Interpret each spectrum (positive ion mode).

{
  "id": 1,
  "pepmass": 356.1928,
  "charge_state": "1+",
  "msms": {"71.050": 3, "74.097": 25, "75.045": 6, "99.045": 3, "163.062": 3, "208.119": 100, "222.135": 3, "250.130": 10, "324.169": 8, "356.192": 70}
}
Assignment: Fragments with one fitting formula: 75.045 C3H7O2+, 74.097 C4H12N+. Elutes at 3.4 min.

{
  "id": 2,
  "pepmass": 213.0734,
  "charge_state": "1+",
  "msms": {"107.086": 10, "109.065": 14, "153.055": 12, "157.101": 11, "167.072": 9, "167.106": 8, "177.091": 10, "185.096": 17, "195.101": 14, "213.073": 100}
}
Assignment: Best ion formula, uncertain: C8H14NaO5+. This spectrum alone may not be enough to confirm it. Elutes at 3.4 min.

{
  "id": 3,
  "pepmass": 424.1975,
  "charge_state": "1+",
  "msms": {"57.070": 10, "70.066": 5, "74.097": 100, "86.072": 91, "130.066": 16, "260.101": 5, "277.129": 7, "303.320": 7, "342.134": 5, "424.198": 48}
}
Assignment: Fragments with one fitting formula: 130.066 C9H8N+, 86.072 C3H8N3+, 74.097 C4H12N+, 70.066 C4H8N+, 57.070 C4H9+. Elutes at 3.4 min.

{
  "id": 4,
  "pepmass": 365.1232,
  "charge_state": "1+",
  "msms": {"74.097": 47, "173.096": [43, "C12H13O+"], "199.111": 43, "213.091": [46, "C14H13O2+"], "227.107": [53, "C15H15O2+"], "273.115": 52, "301.109": 56, "319.117": 41, "347.160": 44, "365.124": [100, "C18H21O8+ (precursor)"]}
}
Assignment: Composition C18H21O8+; not identified further. Elutes at 3.5 min.

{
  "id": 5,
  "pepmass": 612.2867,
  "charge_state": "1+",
  "msms": {"74.097": [13, "C4H12N+"], "82.066": [5, "C5H8N+"], "110.061": [14, "C6H8NO+"], "124.076": [37, "C7H10NO+"], "125.060": [37, "C7H9O2+"], "142.086": [59, "C7H12NO2+"], "166.087": [4, "C9H12NO2+"], "184.097": [100, "C9H14NO3+"], "216.123": [11, "C10H18NO4+"], "303.326": 4}
}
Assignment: Best ion formula, uncertain: C26H46NO15+. This scan alone may not settle the call. Elutes at 3.3 min.

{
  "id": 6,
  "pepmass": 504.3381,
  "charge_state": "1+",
  "msms": {"73.065": 2, "74.097": 7, "87.045": [7, "C4H7O2+"], "89.060": [100, "C4H9O2+"], "107.071": 2, "131.071": 3, "133.086": [59, "C6H13O3+"], "177.112": [14, "C8H17O4+"], "221.139": 1, "459.282": 2}
}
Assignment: Tentatively CCOCCOCCOCCOCCOCCOCCOCCOCCOCCOCCO (C22H46O11, [M+NH4]+). Likely class: Organooxygen compounds. Elutes at 3.3 min.
Structure candidates for C22H46O11 [M+NH4]+, most likely first: CCOCCOCCOCCOCCOCCOCCOCCOCCOCCOCCO: 64% | OCCOCCOCCOCCOCCCCOCCOCCOCCOCCOCCO: 3% | none of these: 33%

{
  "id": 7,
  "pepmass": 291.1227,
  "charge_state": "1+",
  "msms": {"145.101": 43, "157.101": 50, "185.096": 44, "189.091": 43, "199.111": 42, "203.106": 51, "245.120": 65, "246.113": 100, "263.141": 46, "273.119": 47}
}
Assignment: Fragments with one fitting formula: 157.101 C12H13+, 145.101 C11H13+. Elutes at 3.5 min.

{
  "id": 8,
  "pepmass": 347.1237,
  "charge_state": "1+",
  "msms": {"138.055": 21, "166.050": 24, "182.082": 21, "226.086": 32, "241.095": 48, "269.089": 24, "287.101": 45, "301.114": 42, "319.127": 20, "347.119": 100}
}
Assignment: Fragments with one fitting formula: 166.050 C8H8NO3+, 138.055 C7H8NO2+. Elutes at 3.5 min.

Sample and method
Source given for the study: environmental samples
Mass spectrometer: Q Exactive HF
Study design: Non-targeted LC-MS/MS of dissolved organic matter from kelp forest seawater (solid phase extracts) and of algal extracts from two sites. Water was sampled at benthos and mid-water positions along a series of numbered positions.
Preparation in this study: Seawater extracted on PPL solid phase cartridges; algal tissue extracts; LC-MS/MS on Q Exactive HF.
Extract: PPL solid phase extraction
Water position: Benthos
Setting: kelp forest site 2
Material: seawater dissolved organic matter
Project: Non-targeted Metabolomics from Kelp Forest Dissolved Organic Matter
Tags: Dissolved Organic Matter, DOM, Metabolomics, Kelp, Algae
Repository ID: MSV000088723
